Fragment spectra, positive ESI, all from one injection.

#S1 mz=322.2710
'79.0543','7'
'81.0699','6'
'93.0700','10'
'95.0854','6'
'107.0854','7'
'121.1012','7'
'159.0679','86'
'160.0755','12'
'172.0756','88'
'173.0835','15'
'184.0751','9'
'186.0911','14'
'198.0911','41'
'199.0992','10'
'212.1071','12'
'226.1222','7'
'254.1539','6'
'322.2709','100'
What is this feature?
Ion formula C18H37NNaO2+; adduct and structure open. Another ion of the same compound would help confirm this. RT = 4.8 min

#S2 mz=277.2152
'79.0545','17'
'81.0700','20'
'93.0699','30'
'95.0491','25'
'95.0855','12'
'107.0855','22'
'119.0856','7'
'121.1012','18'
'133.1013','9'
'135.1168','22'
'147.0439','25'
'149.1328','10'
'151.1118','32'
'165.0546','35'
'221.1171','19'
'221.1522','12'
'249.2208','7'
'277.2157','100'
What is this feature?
Ion formula C18H29O2+; adduct and structure open. Possibly formed in the source. (p = 1.00). RT = 4.8 min.
Peaks:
  79.0545 = C6H7+
  81.0700 = C6H9+
  93.0699 = C7H9+
  95.0491 = C6H7O+
  95.0855 = C7H11+
  107.0855 = C8H11+
  119.0856 = C9H11+
  121.1012 = C9H13+
  133.1013 = C10H13+
  135.1168 = C10H15+
  149.1328 = C11H17+
  151.1118 = C10H15O+
  249.2208 = C17H29O+ (loss of CO)
  277.2157 = precursor

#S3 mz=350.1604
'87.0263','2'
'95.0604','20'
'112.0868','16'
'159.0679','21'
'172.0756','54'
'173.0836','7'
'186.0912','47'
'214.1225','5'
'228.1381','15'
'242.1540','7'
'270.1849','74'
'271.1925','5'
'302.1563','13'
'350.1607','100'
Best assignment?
Losses from the precursor: CH4S to 302.1563. Fragments with one fitting formula: 112.0868 C5H10N3+, 95.0604 C5H7N2+. Tentative formulas, best first: C18H24NO6+, score 0.12. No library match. RT = 5.0 min

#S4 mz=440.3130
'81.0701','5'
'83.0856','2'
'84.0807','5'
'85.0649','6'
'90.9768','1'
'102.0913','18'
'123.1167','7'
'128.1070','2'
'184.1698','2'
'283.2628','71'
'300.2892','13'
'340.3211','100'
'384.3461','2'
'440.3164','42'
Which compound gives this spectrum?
Ion C26H43NNaO3+, likely [M+Na]+ of C26H43NO3; structure open. Class: Phenols. Another ion of the same compound would help confirm this. (p = 0.76). RT = 5.7 min.
Peaks:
  81.0701 = C6H9+
  84.0807 = C5H10N+
  85.0649 = C5H9O+
  102.0913 = C5H12NO+
  123.1167 = C9H15+
  283.2628 = C18H35O2+
  300.2892 = C18H38NO2+
  440.3164 = precursor

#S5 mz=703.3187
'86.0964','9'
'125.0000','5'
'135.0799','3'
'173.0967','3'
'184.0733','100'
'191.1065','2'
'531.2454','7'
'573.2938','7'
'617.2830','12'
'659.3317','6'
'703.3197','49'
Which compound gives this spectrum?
Fragments with one fitting formula: 86.0964 C5H12N+. Tentative formulas, best first: C37H48N2NaO10+, score 0.17. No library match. RT = 5.8 min

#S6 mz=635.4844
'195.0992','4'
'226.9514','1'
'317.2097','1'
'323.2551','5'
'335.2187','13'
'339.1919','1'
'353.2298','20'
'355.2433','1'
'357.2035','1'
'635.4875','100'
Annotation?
Ion C36H68NaO7+, likely [M+Na]+ of C36H68O7; structure open. (p = 0.72). RT = 6.8 min.
Peaks:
  195.0992 = C9H16NaO3+
  317.2097 = C18H30NaO3+
  323.2551 = C18H36NaO3+
  335.2187 = C18H32NaO4+
  353.2298 = C18H34NaO5+
  635.4875 = precursor

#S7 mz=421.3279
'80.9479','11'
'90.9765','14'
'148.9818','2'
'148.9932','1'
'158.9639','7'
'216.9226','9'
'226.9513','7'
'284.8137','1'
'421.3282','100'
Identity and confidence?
Ion formula C24H46NaO4+; adduct and structure open. Another ion of the same compound would help confirm this. RT = 7.1 min

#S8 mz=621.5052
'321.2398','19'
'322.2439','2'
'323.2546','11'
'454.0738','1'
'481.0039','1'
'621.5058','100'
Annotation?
Ion formula probably C36H70NaO6+. (p = 0.76). RT = 7.3 min.
Peaks:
  321.2398 = C18H34NaO3+
  323.2546 = C18H36NaO3+
  621.5058 = precursor

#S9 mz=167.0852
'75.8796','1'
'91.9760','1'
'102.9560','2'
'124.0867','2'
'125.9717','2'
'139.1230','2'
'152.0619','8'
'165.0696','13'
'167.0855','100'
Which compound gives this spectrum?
Ion formula C13H11+; adduct and structure open. RT = 7.7 min

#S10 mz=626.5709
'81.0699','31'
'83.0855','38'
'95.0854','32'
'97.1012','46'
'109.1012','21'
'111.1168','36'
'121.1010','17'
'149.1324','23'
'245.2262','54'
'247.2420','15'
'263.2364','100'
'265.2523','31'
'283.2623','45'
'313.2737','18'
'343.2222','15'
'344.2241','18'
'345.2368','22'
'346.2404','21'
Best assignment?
Ion C38H76NO5+, likely [M+NH4]+ of C38H72O5; structure open. Class: Fatty Acyls. (p = 0.88). RT = 7.9 min.
Peaks:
  81.0699 = C6H9+
  83.0855 = C6H11+
  95.0854 = C7H11+
  97.1012 = C7H13+
  109.1012 = C8H13+
  111.1168 = C8H15+
  121.1010 = C9H13+
  149.1324 = C11H17+
  245.2262 = C18H29+
  247.2420 = C18H31+
  263.2364 = C18H31O+
  265.2523 = C18H33O+
  283.2623 = C18H35O2+
  313.2737 = C19H37O3+

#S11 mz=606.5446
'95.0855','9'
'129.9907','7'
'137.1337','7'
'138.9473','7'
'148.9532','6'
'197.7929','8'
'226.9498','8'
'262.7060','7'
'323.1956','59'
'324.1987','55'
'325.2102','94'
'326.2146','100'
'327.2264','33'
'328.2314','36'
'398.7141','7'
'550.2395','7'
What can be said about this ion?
Ion formula probably C38H72NO4+. A better scan would help confirm this. RT = 8.3 min

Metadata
Organism or sample type: Homo sapiens
Instrument: Q Exactive
Preparation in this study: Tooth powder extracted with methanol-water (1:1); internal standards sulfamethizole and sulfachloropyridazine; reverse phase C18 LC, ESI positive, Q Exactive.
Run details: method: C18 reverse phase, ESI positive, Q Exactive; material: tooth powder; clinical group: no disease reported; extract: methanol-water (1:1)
Study: phase2 1000 teeth
Keywords: Teeth, Stains
Repository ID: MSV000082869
